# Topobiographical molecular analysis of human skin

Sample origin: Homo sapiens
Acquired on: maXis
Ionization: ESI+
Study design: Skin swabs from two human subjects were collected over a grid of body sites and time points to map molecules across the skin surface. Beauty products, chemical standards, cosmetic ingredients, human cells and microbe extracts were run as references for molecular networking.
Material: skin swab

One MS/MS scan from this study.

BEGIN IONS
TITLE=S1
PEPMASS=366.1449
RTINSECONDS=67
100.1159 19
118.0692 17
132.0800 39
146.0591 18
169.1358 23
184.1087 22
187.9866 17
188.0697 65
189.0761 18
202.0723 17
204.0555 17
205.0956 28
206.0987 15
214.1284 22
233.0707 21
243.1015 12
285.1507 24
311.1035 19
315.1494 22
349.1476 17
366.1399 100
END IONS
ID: [M+H]+ of C20H19N3O4; best candidate, uncertain: CC(=O)c1ccc(NC(=O)NC(Cc2c[nH]c3ccccc23)C(=O)O)cc1.
Chance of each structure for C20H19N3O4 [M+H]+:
CC(=O)c1ccc(NC(=O)NC(Cc2c[nH]c3ccccc23)C(=O)O)cc1 0.60
not listed 0.40
Assigned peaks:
132.0800: C9H10N+
146.0591: C9H8NO+
188.0697: C11H10NO2+ (C9H10N2O2 lost)
205.0956: C11H13N2O2+ (C9H7NO2 lost)
233.0707: C15H9N2O+ (C5H11NO3 lost)
243.1015: C15H15O3+ (C5H5N3O lost)
366.1399: C20H20N3O4+ (precursor)
